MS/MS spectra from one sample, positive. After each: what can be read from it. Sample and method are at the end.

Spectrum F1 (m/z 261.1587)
  [55.052,16.4]
  [57.043,42.1] "C2H5N2+"
  [58.028,30.3] "C2H4NO+"
  [77.038,100.0] "C6H5+"
  [78.044,16.4]
  [80.020,20.1]
  [80.048,24.1] "C5H6N+"
  [81.031,13.2]
  [91.053,54.2] "C7H7+"
  [92.055,45.2]
  [94.047,18.0]
  [103.052,46.9]
  [106.067,25.8]
  [108.043,29.5] "C6H6NO+"
  [121.051,19.9]
  [122.054,12.3]
  [127.051,16.0] "C5H7N2O2+"
  [130.063,20.2] "C9H8N+"
  [133.043,17.6]
  [148.055,12.8]
  [168.077,30.3]
  [192.066,14.4]
Call: Best ion formula, uncertain: C15H21N2O2+. Confidence 0.58. Elutes at 1.5 min.

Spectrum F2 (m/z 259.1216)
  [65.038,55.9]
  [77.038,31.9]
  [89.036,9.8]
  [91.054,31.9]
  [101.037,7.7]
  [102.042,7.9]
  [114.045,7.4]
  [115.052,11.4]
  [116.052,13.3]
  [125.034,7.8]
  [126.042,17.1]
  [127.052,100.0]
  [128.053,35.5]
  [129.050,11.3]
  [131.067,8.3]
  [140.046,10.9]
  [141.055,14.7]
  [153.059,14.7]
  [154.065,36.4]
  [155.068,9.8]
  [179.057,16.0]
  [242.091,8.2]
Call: Best ion formula, uncertain: C18H15N2+. Another ion of the same compound would help confirm this. Much of the strong signal is not assigned to this ion. Elutes at 1.5 min.

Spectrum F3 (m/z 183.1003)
  [51.024,39.6] "C4H3+"
  [55.051,13.7]
  [58.064,28.1]
  [63.022,69.5] "C5H3+"
  [64.019,17.7]
  [65.037,23.0] "C5H5+"
  [68.998,11.1] "C3HO2+"
  [74.013,47.0]
  [77.038,100.0] "C6H5+"
  [78.040,18.0]
  [79.016,22.5] "C5H3O+"
  [79.055,24.1] "C6H7+"
  [81.034,19.7] "C5H5O+"
  [86.014,17.7]
  [87.025,25.2]
  [88.017,39.5]
  [95.008,22.4]
  [99.009,12.5]
  [115.050,26.7]
  [126.045,20.1]
  [128.044,11.5]
  [152.058,32.5]
Call: Best ion formula, uncertain: C10H15O3+. Confidence 0.83. Elutes at 1.6 min.

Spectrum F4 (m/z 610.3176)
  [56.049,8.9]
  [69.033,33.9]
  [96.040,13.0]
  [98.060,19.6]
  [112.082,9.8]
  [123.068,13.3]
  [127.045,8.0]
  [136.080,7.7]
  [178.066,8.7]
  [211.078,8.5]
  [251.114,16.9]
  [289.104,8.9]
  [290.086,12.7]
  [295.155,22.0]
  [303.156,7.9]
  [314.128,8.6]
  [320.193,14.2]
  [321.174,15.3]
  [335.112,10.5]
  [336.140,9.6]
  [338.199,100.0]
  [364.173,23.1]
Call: Low-mass fragments fit 56.049 C3H6N+. Formula: undetermined. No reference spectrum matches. Elutes at 1.6 min.

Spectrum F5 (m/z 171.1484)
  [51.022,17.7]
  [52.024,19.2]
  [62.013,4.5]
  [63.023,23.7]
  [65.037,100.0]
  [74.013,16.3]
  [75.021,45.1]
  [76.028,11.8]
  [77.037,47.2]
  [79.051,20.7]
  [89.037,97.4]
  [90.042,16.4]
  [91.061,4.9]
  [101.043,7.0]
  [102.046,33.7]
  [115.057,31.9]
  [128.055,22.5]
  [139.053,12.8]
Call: Best ion formula, uncertain: C9H19N2O+. A better scan would help confirm this. Much of the strong signal is not assigned to this ion. Elutes at 1.6 min.

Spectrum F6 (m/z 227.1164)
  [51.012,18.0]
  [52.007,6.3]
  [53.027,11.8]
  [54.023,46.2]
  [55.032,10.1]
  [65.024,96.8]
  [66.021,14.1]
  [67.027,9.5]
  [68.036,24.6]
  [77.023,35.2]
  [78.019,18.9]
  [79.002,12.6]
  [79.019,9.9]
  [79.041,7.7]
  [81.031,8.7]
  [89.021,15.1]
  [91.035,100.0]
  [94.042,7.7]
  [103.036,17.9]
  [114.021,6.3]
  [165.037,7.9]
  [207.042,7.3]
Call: Best ion formula, uncertain: C14H15N2O+. A better scan would help confirm this. Much of the strong signal is not assigned to this ion. Elutes at 1.6 min.

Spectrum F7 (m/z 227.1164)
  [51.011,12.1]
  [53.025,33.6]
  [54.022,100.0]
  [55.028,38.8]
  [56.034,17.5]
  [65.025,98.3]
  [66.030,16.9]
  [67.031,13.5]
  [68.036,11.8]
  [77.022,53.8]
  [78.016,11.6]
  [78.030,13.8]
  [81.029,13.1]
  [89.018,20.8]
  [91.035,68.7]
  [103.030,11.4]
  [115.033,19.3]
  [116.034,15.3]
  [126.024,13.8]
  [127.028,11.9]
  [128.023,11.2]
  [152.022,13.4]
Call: Best ion formula, uncertain: C14H15N2O+. A better scan would help confirm this. Much of the strong signal is not assigned to this ion. Elutes at 1.6 min.

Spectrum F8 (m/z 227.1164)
  [51.015,6.2]
  [52.007,22.2]
  [53.987,5.4]
  [54.023,32.2]
  [55.030,17.2] "C2H3N2+"
  [65.027,100.0]
  [67.039,4.6]
  [68.036,15.0]
  [69.038,5.4]
  [76.005,8.0]
  [77.023,51.4]
  [78.019,6.1]
  [78.031,7.6]
  [80.034,7.9]
  [89.020,11.1]
  [90.030,6.0]
  [91.038,46.4]
  [92.039,4.9]
  [103.034,12.4]
  [115.009,5.1]
  [116.037,7.6]
  [127.018,4.1]
Call: Best ion formula, uncertain: C14H15N2O+. A better scan would help confirm this. Confidence 0.82. Elutes at 1.6 min.

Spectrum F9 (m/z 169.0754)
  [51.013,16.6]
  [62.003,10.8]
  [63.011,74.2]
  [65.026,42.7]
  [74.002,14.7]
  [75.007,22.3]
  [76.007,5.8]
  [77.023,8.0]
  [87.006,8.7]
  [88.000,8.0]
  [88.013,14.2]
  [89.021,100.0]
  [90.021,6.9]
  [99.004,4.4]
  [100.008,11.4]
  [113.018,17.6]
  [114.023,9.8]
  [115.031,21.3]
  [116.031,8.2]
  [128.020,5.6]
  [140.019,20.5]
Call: The ion is C11H9N2+. A better scan would help confirm this. Much of the strong signal is not assigned to this ion. Elutes at 1.6 min.

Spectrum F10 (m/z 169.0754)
  [51.021,26.3]
  [52.016,14.0]
  [62.013,22.4]
  [63.021,76.5] "C5H3+"
  [64.028,11.5]
  [65.037,78.9] "C5H5+"
  [66.039,6.4]
  [74.013,21.6]
  [77.020,6.9]
  [78.031,10.7]
  [88.031,27.5]
  [89.037,100.0] "C7H5+"
  [90.045,14.5]
  [91.053,9.5] "C7H7+"
  [113.037,31.1] "C9H5+"
  [114.034,11.8]
  [114.046,25.6]
  [115.053,54.9] "C9H7+"
  [116.052,14.2]
  [116.060,17.4]
  [140.049,32.9] "C10H6N+"
  [152.045,10.7]
Call: [M+H]+ of C11H8N2; best candidate, uncertain: Norharman, c1ccc2c(c1)[nH]c1cnccc12. Confidence 0.52. Elutes at 1.6 min.
Ranked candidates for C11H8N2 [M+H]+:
- 52% Norharman, c1ccc2c(c1)[nH]c1cnccc12
- 4% C1=Cc2c[nH]c3cccc(c23)C=N1
- 44% not listed

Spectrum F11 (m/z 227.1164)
  [51.023,45.5] "C4H3+"
  [53.011,12.4]
  [53.026,9.7]
  [54.033,63.5] "C3H4N+"
  [54.046,17.1]
  [55.040,8.3]
  [65.038,100.0] "C5H5+"
  [67.042,12.1]
  [68.047,12.7]
  [77.036,33.5]
  [78.033,29.5] "C5H4N+"
  [79.051,11.3]
  [80.050,16.0] "C5H6N+"
  [89.040,26.5] "C7H5+"
  [91.051,39.1]
  [92.048,10.2] "C6H6N+"
  [93.054,14.8]
  [102.042,7.6]
  [115.055,21.1] "C9H7+"
  [127.053,8.1] "C10H7+"
  [129.065,9.3]
  [155.056,20.4]
Call: Best ion formula, uncertain: C14H15N2O+. A better scan would help confirm this. Confidence 0.84. Elutes at 1.6 min.

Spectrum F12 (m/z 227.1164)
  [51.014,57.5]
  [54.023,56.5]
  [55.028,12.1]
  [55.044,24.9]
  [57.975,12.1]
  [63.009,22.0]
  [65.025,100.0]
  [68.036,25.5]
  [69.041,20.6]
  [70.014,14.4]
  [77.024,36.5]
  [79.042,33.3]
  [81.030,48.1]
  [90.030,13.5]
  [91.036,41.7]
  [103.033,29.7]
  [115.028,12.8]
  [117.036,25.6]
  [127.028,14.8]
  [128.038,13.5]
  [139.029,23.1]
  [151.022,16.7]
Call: Best ion formula, uncertain: C14H15N2O+. A better scan would help confirm this. Much of the strong signal is not assigned to this ion. Elutes at 1.6 min.

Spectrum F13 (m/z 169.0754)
  [51.021,58.6] "C4H3+"
  [62.015,25.6]
  [63.022,92.2] "C5H3+"
  [64.015,19.8]
  [65.037,52.9] "C5H5+"
  [66.043,11.5]
  [74.016,17.3]
  [75.024,22.7]
  [76.025,11.5]
  [86.011,7.4]
  [87.024,7.3]
  [88.030,29.5]
  [89.037,100.0] "C7H5+"
  [90.043,27.8]
  [101.034,10.5]
  [111.005,7.5]
  [113.037,21.1] "C9H5+"
  [114.049,10.0]
  [115.052,12.3] "C9H7+"
  [139.042,23.8]
  [140.049,30.4] "C10H6N+"
  [141.055,19.6]
Call: [M+H]+ of C11H8N2; best candidate, uncertain: Norharman, c1ccc2c(c1)[nH]c1cnccc12. Confidence 0.52. Elutes at 1.6 min.
Ranked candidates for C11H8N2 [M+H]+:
- 52% Norharman, c1ccc2c(c1)[nH]c1cnccc12
- 4% C1=Cc2c[nH]c3cccc(c23)C=N1
- 44% not listed

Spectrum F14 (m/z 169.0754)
  [50.017,11.2]
  [51.020,17.2]
  [52.018,6.3] "C3H2N+"
  [62.016,5.5]
  [63.022,77.7] "C5H3+"
  [64.030,18.3]
  [65.039,58.7] "C5H5+"
  [67.042,5.2]
  [74.012,20.3]
  [75.020,22.5]
  [76.028,12.8]
  [87.022,12.0]
  [88.030,11.0]
  [89.038,100.0] "C7H5+"
  [90.020,6.4]
  [90.046,8.6]
  [93.055,10.7]
  [113.038,34.3] "C9H5+"
  [114.043,17.0]
  [115.052,42.9] "C9H7+"
  [139.038,7.8]
  [140.046,15.4]
Call: [M+H]+ of C11H8N2; best candidate, uncertain: Norharman, c1ccc2c(c1)[nH]c1cnccc12. Confidence 0.53. Elutes at 1.6 min.
Ranked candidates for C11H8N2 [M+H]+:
- 53% Norharman, c1ccc2c(c1)[nH]c1cnccc12
- 4% C1=Cc2c[nH]c3cccc(c23)C=N1
- 43% not listed

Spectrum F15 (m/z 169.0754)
  [51.011,36.5]
  [55.041,6.4]
  [60.993,12.1]
  [62.001,13.9] "C4N+"
  [63.011,89.8]
  [64.005,58.3]
  [65.025,63.1]
  [66.027,7.8]
  [67.027,12.7]
  [73.999,18.9]
  [77.024,24.7]
  [87.003,5.0]
  [88.009,10.5]
  [89.020,100.0]
  [90.026,21.8]
  [113.013,18.2]
  [114.020,19.2]
  [115.029,35.4]
  [116.034,25.5]
  [127.022,6.1]
  [140.020,15.2]
  [141.047,6.5]
Call: Ion C11H9N2+, likely [M+H]+ of C11H8N2; structure open. A better scan would help confirm this. Confidence 0.93. Elutes at 1.6 min.
Ranked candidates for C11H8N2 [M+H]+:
- 48% Norharman, c1ccc2c(c1)[nH]c1cnccc12
- 4% C1=Cc2c[nH]c3cccc(c23)C=N1
- 48% not listed

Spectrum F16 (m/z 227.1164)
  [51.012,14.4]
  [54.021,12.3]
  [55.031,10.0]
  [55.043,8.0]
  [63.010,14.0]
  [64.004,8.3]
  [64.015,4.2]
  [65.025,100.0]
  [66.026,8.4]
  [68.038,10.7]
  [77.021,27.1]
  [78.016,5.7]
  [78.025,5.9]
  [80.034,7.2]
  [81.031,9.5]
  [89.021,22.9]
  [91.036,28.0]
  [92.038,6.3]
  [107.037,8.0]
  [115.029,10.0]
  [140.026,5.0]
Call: Best ion formula, uncertain: C14H15N2O+. A better scan would help confirm this. Confidence 0.84. Elutes at 1.6 min.

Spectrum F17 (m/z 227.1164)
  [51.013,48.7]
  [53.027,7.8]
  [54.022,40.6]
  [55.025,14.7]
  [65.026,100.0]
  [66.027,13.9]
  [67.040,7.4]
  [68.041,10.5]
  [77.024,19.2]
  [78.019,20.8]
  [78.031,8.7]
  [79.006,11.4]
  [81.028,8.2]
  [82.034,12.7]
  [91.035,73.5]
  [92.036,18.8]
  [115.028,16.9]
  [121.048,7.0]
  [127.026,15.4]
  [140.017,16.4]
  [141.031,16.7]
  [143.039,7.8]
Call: Best ion formula, uncertain: C14H15N2O+. A better scan would help confirm this. Much of the strong signal is not assigned to this ion. Elutes at 1.6 min.

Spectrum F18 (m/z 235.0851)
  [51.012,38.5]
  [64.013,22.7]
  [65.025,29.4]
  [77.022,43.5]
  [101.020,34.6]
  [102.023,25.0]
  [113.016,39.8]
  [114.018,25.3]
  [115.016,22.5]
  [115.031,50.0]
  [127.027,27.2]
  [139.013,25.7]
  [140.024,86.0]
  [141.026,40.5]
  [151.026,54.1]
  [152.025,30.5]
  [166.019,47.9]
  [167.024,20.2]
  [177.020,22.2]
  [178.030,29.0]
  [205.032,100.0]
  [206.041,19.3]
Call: The ion is C15H11N2O+. A better scan would help confirm this. Much of the strong signal is not assigned to this ion. Elutes at 1.7 min.

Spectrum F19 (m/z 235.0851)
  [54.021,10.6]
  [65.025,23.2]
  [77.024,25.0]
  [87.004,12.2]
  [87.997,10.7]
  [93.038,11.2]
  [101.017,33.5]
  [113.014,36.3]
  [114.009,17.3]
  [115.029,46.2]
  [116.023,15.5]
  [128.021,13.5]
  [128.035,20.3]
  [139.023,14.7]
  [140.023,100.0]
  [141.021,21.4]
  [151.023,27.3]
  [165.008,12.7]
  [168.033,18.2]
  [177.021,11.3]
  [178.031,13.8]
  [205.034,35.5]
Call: The ion is C15H11N2O+. A better scan would help confirm this. Much of the strong signal is not assigned to this ion. Elutes at 1.7 min.

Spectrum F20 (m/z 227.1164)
  [51.022,28.3] "C4H3+"
  [53.036,15.5]
  [54.033,49.0] "C3H4N+"
  [55.039,15.7]
  [56.977,14.5]
  [63.022,12.1] "C5H3+"
  [64.034,10.6]
  [65.038,100.0] "C5H5+"
  [67.054,14.7] "C5H7+"
  [74.010,13.7]
  [77.039,49.9] "C6H5+"
  [79.051,11.3]
  [89.038,20.6] "C7H5+"
  [90.045,12.8]
  [91.055,59.7] "C7H7+"
  [92.056,15.3]
  [102.043,20.3]
  [103.052,12.1] "C8H7+"
  [113.034,11.3]
  [115.053,23.8] "C9H7+"
  [127.049,23.0]
  [165.066,22.6]
Call: Best ion formula, uncertain: C14H15N2O+. A better scan would help confirm this. Confidence 0.84. Elutes at 1.7 min.

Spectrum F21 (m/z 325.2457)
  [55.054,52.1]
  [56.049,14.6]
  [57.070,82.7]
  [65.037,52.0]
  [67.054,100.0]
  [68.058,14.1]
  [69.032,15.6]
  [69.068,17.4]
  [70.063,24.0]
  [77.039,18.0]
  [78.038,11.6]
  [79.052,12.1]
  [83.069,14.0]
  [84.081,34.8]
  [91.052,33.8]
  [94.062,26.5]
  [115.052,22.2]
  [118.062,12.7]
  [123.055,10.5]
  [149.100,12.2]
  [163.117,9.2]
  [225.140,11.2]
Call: Low-mass fragments fit 84.081 C5H10N+, 69.068 C5H9+, 57.070 C4H9+, 56.049 C3H6N+, 55.054 C4H7+. Candidate ion formulas, none certain: C18H33N2O3+ (score 0.28, explains 72%). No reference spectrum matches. Elutes at 1.7 min.

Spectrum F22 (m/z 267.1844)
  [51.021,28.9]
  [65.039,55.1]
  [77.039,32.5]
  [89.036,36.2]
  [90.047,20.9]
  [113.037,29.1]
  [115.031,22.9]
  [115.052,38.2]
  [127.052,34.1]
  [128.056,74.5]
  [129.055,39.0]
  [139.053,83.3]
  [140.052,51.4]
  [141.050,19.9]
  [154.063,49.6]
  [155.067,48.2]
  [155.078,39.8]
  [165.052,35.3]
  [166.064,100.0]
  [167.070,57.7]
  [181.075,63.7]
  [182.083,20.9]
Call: Probably not a sample metabolite as such: calcium adduct ion, CaC14H29NO+. Confidence 0.55. Elutes at 1.7 min.

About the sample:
Sample origin: Antarctic bacteria
MS platform: Agilent QTOF
Medium: M2
Data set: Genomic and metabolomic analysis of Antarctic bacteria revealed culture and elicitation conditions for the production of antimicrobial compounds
Keywords: Metabolome, Antarctic, Bacteria
Repository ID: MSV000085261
